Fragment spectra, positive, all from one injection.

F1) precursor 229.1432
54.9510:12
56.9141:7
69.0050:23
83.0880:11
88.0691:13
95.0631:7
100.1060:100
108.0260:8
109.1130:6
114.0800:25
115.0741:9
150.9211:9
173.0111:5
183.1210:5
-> Best ion formula, uncertain: C12H21O4+. Another ion of the same compound would help confirm this. Much of the strong signal is not assigned to this ion. Retention 2439 s.

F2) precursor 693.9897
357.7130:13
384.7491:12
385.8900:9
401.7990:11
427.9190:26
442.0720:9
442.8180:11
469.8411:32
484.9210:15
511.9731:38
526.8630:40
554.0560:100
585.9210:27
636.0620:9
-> Reads as inorganic or metal-containing ion. Retention 2441 s.

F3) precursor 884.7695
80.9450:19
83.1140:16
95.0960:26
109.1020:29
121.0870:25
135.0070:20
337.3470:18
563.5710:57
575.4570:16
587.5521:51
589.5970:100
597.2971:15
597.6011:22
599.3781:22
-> Best ion formula, uncertain: C56H102NO6+. Retention 2438 s.

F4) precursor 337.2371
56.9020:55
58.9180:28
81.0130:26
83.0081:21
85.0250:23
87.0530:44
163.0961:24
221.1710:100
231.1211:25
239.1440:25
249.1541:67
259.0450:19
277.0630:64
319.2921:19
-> Best ion formula, uncertain: C20H33O4+. Much of the strong signal is not assigned to this ion. Retention 2437 s.

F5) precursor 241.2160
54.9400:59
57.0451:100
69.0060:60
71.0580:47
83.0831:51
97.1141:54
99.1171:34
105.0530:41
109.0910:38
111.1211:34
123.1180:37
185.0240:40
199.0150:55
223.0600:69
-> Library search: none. No confident formula. Retention 2440 s.

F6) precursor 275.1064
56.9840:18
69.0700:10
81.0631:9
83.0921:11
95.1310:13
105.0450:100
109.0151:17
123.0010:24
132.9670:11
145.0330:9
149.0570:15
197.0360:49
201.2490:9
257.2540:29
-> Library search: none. No confident formula. Retention 2439 s.

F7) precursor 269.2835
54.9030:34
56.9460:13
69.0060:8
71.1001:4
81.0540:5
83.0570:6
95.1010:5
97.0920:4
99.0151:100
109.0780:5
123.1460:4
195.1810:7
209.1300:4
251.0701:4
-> Best ion formula, uncertain: C18H37O+. A better scan would help confirm this. Much of the strong signal is not assigned to this ion. Retention 2440 s.

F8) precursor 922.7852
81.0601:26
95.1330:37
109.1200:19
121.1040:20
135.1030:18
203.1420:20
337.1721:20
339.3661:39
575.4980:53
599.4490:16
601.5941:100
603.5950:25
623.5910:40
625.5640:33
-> Best ion formula, uncertain: C59H104NO6+. Much of the strong signal is not assigned to this ion. Retention 2441 s.

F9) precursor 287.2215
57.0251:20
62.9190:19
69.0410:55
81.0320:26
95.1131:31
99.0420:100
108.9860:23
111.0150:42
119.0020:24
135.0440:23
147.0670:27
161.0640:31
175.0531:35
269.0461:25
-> Best ion formula, uncertain: C16H31O4+. A better scan would help confirm this. Much of the strong signal is not assigned to this ion. Retention 2440 s.

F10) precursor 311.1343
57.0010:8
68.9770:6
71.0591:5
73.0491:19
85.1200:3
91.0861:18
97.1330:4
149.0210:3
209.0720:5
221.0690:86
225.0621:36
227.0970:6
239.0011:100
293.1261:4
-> Reads as siloxane background ion. A better scan would help confirm this. Retention 2439 s.

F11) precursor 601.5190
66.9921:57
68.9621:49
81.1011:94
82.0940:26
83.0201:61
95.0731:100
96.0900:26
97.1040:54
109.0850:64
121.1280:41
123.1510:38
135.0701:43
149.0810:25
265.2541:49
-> Composition C39H69O4+; not identified further. A better scan would help confirm this. Much of the strong signal is not assigned to this ion. Retention 2437 s.

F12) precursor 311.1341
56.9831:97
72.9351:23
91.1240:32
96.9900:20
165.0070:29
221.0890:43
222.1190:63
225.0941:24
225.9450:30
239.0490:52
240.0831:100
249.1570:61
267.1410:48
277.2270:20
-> Reads as siloxane background ion. A better scan would help confirm this. Retention 2440 s.

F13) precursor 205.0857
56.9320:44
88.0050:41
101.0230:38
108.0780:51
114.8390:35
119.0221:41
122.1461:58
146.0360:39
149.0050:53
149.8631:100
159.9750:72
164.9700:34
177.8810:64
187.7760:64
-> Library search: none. No confident formula. Retention 2437 s.

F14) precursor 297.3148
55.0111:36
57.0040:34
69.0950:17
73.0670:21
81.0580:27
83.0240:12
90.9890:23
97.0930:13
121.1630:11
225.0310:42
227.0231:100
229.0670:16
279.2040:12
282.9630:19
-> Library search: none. No confident formula. Retention 2437 s.

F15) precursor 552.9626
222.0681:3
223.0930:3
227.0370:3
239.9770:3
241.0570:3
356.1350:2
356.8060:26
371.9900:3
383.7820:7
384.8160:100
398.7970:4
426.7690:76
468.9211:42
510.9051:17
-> Reads as inorganic or metal-containing ion. Retention 2438 s.

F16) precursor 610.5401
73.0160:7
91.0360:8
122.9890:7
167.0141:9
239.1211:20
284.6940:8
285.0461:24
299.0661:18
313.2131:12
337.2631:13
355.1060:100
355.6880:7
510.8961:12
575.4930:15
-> Best ion formula, uncertain: C37H72NO5+. Much of the strong signal is not assigned to this ion. Retention 2437 s.

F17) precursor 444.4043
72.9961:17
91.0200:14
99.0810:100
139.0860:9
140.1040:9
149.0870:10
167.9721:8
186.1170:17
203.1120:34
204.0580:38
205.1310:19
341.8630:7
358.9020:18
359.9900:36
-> Best ion formula, uncertain: C26H54NO4+. Retention 2440 s.

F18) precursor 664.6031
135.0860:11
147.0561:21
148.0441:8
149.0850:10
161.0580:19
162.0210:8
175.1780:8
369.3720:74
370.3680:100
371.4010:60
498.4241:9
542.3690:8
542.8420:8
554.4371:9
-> Composition C45H78NO2+; not identified further. Class: Steroids and steroid derivatives. A better scan would help confirm this. Retention 2439 s.
Peak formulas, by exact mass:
- 369.3720: C24H49O2+
- 370.3680: C23H48NO2+

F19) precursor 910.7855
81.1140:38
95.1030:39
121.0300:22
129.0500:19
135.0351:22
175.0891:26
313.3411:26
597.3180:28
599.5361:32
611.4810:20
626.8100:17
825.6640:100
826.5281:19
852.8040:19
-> Best ion formula, uncertain: C58H104NO6+. Much of the strong signal is not assigned to this ion. Retention 2437 s.

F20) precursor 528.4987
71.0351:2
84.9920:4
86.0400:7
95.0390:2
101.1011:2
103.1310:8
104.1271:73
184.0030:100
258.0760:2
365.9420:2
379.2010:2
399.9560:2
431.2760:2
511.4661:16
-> Best ion formula, uncertain: C32H66NO4+. Retention 2438 s.

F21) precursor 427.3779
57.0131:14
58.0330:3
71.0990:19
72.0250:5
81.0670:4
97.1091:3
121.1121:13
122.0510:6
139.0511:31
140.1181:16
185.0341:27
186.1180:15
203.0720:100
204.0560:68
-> Composition C26H51O4+; not identified further. A better scan would help confirm this. Retention 2441 s.

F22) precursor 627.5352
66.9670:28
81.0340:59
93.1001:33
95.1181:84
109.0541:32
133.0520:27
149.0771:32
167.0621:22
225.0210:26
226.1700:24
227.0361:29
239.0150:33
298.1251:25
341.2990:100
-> Best ion formula, uncertain: C41H71O4+. Retention 2438 s.

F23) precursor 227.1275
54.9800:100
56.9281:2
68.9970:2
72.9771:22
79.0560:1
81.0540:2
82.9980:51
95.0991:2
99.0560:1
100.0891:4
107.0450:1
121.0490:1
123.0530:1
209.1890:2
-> Best ion formula, uncertain: C12H19O4+. A better scan would help confirm this. Much of the strong signal is not assigned to this ion. Retention 2440 s.

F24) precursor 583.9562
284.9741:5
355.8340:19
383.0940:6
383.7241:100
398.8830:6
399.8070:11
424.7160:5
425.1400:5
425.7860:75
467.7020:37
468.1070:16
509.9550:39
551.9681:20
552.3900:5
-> Reads as inorganic or metal-containing ion. Retention 2439 s.

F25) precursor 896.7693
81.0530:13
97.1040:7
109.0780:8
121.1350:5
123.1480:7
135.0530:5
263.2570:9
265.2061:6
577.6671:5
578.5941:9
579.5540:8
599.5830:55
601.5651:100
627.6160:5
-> Best ion formula, uncertain: C57H102NO6+. Retention 2438 s.

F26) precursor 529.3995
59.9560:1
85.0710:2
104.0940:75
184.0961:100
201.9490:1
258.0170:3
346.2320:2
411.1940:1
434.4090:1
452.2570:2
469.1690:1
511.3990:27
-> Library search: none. Ranked ion formulas (unconfirmed): C32H53N2O4+ 0.40. Retention 2439 s.

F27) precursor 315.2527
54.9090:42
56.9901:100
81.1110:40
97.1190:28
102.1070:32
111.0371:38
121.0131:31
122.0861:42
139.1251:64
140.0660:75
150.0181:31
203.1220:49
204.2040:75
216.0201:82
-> Composition C18H35O4+; not identified further. A better scan would help confirm this. Much of the strong signal is not assigned to this ion. Retention 2438 s.

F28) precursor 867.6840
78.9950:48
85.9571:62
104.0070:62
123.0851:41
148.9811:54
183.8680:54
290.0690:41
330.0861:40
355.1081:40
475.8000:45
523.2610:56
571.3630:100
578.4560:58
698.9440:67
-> Best ion formula, uncertain: C53H96KO6+. Another ion of the same compound would help confirm this. Much of the strong signal is not assigned to this ion. Retention 2438 s.

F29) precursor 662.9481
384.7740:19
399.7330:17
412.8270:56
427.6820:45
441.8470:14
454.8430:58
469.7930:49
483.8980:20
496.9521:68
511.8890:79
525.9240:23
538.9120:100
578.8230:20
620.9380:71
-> Reads as inorganic or metal-containing ion. Retention 2441 s.

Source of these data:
Source: Homo sapiens
Acquired on: Orbitrap Eclipse
Study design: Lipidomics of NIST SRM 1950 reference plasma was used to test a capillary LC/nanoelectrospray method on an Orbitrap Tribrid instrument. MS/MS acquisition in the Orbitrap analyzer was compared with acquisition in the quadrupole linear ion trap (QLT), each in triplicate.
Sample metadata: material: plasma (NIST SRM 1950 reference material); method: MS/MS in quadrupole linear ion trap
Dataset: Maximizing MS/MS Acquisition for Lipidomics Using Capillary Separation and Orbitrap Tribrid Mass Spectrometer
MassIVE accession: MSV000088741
